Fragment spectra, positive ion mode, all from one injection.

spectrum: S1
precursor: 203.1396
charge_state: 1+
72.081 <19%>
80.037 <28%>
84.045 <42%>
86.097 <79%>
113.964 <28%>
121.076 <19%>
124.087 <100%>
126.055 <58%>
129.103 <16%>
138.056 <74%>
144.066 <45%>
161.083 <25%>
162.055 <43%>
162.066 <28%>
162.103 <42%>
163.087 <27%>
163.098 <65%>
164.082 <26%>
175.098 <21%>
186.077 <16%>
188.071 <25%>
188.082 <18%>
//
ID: Losses from the precursor: C3H9N to 144.066. Small ions: 144.066 C6H10NO3+, 129.103 C6H13N2O+, 124.087 C6H10N3+, 86.097 C5H12N+, 84.045 C4H6NO+, 72.081 C4H10N+. RT = 6.5 min

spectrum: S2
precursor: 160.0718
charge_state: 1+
55.055 <11%> [C4H7+]
56.050 <11%> [C3H6N+]
60.081 <15%> [C3H10N+ (loss of C2N2O3)]
70.066 <18%> [C4H8N+ (loss of CH2N2O3)]
72.045 <19%> [C3H6NO+ (loss of C2H4N2O2)]
72.081 <61%> [C4H10N+ (loss of CN2O3)]
74.060 <24%> [C3H8NO+ (loss of C2H2N2O2)]
76.051 <65%>
84.045 <31%> [C4H6NO+ (loss of CH4N2O2)]
100.051 <14%> [C3H6N3O+ (loss of C2H4O2)]
100.076 <65%>
101.060 <46%>
102.055 <18%> [C4H8NO2+ (loss of CH2N2O)]
114.055 <12%>
116.071 <22%>
118.062 <100%> [C3H8N3O2+ (loss of C2H2O)]
118.087 <21%>
119.061 <11%>
120.056 <41%>
120.081 <25%>
121.064 <13%>
142.087 <13%>
//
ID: Likely formula C5H9N3O3 ([M+H]+, ion C5H10N3O3+). RT = 6.5 min

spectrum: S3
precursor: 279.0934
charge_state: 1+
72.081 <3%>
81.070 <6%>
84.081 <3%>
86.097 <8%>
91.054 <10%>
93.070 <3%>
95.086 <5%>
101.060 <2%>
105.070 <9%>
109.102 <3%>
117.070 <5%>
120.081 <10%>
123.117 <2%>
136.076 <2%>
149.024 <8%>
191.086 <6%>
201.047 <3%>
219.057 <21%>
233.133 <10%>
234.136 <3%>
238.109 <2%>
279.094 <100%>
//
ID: Losses from the precursor: C6H6 to 201.047. Small ions: 136.076 C8H10NO+, 101.060 C5H9O2+, 95.086 C7H11+, 93.070 C7H9+, 91.054 C7H7+, 86.097 C5H12N+, 84.081 C5H10N+, 81.070 C6H9+, 72.081 C4H10N+. RT = 6.6 min

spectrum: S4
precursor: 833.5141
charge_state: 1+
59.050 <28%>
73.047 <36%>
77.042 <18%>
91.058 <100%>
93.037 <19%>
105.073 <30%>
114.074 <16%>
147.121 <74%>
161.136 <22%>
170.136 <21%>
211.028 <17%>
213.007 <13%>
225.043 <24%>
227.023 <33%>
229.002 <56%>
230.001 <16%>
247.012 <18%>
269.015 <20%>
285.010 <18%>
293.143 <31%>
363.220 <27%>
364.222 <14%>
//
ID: Small ions: 59.050 C3H7O+. RT = 6.8 min

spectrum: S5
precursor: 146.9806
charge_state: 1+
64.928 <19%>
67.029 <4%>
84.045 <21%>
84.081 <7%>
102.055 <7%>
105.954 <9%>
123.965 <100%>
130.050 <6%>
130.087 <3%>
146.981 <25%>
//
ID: Unassigned. RT = 7.0 min

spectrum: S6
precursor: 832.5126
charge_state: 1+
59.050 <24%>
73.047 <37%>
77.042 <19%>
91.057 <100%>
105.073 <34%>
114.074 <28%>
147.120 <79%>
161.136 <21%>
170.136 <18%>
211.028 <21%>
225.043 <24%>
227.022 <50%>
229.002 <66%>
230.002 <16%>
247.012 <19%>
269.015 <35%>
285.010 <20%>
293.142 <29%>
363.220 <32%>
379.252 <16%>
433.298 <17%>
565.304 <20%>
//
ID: Small ions: 59.050 C3H7O+. RT = 7.1 min

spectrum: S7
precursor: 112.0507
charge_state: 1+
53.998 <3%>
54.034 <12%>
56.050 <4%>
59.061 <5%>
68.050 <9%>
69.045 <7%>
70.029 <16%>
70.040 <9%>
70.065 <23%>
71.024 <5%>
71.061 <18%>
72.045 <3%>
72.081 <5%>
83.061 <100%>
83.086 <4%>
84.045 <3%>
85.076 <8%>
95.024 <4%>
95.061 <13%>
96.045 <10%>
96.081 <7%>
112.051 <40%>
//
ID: Likely formula C4H5N3O ([M+H]+, ion C4H6N3O+). RT = 7.3 min

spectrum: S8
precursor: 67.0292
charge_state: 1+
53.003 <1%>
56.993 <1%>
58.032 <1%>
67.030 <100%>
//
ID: Best ion formula, uncertain: C3H3N2+. RT = 7.3 min

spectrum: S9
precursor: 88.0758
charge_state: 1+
58.066 <1%>
60.045 <1%>
70.066 <34%> [C4H8N+ (loss of H2O)]
71.049 <2%> [C4H7O+ (loss of NH3)]
71.069 <1%>
71.086 <2%>
72.045 <3%> [C3H6NO+ (loss of CH4)]
72.081 <2%>
88.076 <100%> [C4H10NO+ (precursor)]
//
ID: The ion is C4H10NO+. A better scan would help confirm this. RT = 7.5 min

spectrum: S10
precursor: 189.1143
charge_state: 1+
67.030 <12%> [C3H3N2+]
72.081 <7%> [C4H10N+]
84.045 <7%>
102.055 <6%>
103.956 <8%>
107.061 <20%> [C6H7N2+ (loss of C4H6N2)]
107.967 <14%>
108.056 <14%> [C5H6N3+ (loss of C5H7N)]
121.076 <6%> [C7H9N2+ (loss of C3H4N2)]
121.967 <100%>
130.050 <7%>
144.983 <43%>
147.092 <7%> [C9H11N2+ (loss of CH2N2)]
148.087 <51%> [C8H10N3+ (loss of C2H3N)]
149.072 <13%>
149.083 <47%> [C7H9N4+ (loss of C3H4)]
149.108 <5%> [C9H13N2+ (loss of CN2)]
150.066 <7%>
162.103 <7%> [C9H12N3+ (loss of HCN)]
172.087 <24%> [C10H10N3+ (loss of NH3)]
173.083 <28%> [C9H9N4+ (loss of CH4)]
189.114 <75%> [C10H13N4+ (precursor)]
//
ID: The ion is C10H13N4+. A better scan would help confirm this. RT = 7.5 min

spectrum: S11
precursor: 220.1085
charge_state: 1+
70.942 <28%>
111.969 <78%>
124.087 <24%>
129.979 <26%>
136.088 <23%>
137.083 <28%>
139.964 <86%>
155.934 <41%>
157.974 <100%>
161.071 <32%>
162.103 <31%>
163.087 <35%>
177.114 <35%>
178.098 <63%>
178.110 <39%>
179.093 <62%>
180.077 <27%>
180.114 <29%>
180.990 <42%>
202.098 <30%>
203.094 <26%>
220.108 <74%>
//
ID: Best ion formula, uncertain: C11H14N3O2+. This spectrum alone may not be enough to confirm it. RT = 7.5 min

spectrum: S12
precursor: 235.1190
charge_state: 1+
107.061 <30%> [C6H7N2+]
124.087 <80%> [C6H10N3+]
126.066 <11%> [C5H8N3O+]
136.088 <28%> [C7H10N3+ (loss of C4H5NO2)]
148.087 <27%> [C8H10N3+ (loss of C3H5NO2)]
151.098 <12%> [C7H11N4+ (loss of C4H4O2)]
152.082 <30%> [C7H10N3O+ (loss of C4H5NO)]
165.114 <27%> [C8H13N4+ (loss of C3H2O2)]
175.098 <27%> [C9H11N4+ (loss of C2H4O2)]
176.082 <53%> [C9H10N3O+ (loss of C2H5NO)]
176.119 <28%> [C10H14N3+ (loss of CHNO2)]
177.066 <20%> [C9H9N2O2+ (loss of C2H6N2)]
177.078 <20%> [C8H9N4O+ (loss of C3H6O)]
177.103 <45%> [C10H13N2O+ (loss of CH2N2O)]
178.098 <34%> [C9H12N3O+ (loss of C2H3NO)]
189.882 <100%>
193.109 <55%> [C9H13N4O+ (loss of C2H2O)]
194.093 <36%> [C9H12N3O2+ (loss of C2H3N)]
194.129 <13%>
212.898 <77%>
218.129 <11%>
235.120 <40%> [C11H15N4O2+ (precursor)]
//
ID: Best ion formula, uncertain: C11H15N4O2+. RT = 7.5 min

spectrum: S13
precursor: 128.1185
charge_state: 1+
58.066 <33%> [C3H8N+ (loss of C3H6N2)]
59.061 <76%> [C2H7N2+ (loss of C4H7N)]
60.045 <25%>
69.034 <19%>
70.029 <14%>
70.066 <59%> [C4H8N+ (loss of C2H6N2)]
82.065 <28%> [C5H8N+ (loss of CH6N2)]
83.061 <15%> [C4H7N2+ (loss of C2H7N)]
84.081 <19%> [C5H10N+ (loss of CH4N2)]
85.040 <48%>
85.076 <20%> [C4H9N2+ (loss of C2H5N)]
86.007 <12%>
86.060 <57%>
86.097 <10%> [C5H12N+ (loss of CH2N2)]
87.055 <100%>
87.092 <55%> [C4H11N2+ (loss of C2H3N)]
88.076 <65%>
100.087 <14%> [C4H10N3+ (loss of C2H4)]
110.060 <12%>
111.056 <15%>
111.092 <82%> [C6H11N2+ (loss of NH3)]
128.119 <15%> [C6H14N3+ (precursor)]
//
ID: The ion is C6H14N3+. This ion alone may not settle the call. RT = 7.6 min

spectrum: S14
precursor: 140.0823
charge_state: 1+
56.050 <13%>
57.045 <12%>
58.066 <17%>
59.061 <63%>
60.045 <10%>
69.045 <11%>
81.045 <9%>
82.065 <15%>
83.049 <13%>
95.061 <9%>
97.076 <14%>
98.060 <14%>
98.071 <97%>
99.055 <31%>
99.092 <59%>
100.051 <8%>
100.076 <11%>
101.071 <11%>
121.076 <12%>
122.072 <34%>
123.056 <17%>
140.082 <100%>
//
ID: Losses from the precursor: NH3 to 123.056, H2O to 122.072, C2H2O to 98.071, HNCO to 97.076. Small ions: 123.056 C6H7N2O+, 122.072 C6H8N3+, 100.051 C3H6N3O+, 99.055 C4H7N2O+, 98.071 C4H8N3+, 98.060 C5H8NO+, 97.076 C5H9N2+, 95.061 C5H7N2+, 83.049 C5H7O+, 82.065 C5H8N+, 81.045 C4H5N2+, 69.045 C3H5N2+, 60.045 C2H6NO+, 59.061 C2H7N2+, 58.066 C3H8N+, 57.045 C2H5N2+, 56.050 C3H6N+. RT = 7.7 min

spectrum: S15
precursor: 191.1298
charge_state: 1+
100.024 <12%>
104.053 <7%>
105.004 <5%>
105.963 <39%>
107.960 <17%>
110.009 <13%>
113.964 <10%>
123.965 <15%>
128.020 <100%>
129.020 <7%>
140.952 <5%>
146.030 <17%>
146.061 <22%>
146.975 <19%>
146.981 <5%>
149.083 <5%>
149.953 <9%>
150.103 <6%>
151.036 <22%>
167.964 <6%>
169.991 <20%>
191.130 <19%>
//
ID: Small ions: 150.103 C8H12N3+, 149.083 C7H9N4+. RT = 7.7 min

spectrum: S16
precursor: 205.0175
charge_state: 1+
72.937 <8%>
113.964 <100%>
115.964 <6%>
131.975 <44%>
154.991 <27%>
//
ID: Reads as inorganic or metal-containing ion. RT = 7.7 min

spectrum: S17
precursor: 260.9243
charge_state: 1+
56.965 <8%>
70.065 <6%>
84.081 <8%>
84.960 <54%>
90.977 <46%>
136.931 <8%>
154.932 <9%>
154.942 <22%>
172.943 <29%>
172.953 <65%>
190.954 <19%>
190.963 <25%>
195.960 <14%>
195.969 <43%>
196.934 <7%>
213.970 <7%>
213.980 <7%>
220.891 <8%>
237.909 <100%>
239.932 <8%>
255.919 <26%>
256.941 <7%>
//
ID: Reads as inorganic or metal-containing ion. RT = 8.2 min

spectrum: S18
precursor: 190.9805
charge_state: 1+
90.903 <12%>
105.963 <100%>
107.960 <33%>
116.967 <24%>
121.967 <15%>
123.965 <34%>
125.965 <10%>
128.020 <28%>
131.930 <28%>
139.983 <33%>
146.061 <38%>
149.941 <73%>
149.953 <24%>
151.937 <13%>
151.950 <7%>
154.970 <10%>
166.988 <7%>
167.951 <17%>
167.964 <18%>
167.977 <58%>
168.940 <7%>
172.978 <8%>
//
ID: Reads as inorganic or metal-containing ion. RT = 8.2 min

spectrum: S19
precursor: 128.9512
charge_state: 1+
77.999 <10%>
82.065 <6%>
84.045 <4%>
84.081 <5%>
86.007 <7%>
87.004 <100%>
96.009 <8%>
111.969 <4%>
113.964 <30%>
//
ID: Unknown. RT = 8.4 min

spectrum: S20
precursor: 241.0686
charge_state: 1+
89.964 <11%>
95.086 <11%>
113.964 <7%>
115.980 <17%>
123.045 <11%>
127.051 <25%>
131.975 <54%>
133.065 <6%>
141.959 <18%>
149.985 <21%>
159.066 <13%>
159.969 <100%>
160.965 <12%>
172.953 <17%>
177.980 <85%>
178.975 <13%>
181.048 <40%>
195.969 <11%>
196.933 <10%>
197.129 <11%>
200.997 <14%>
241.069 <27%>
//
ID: The ion is C9H14NaO6+. Much of the strong signal is not assigned to this ion. RT = 9.0 min

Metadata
Source: Mus musculus
Mass spectrometer: Q-Exactive
Run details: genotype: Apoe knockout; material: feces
Project: ApoEKO IHC mousegut
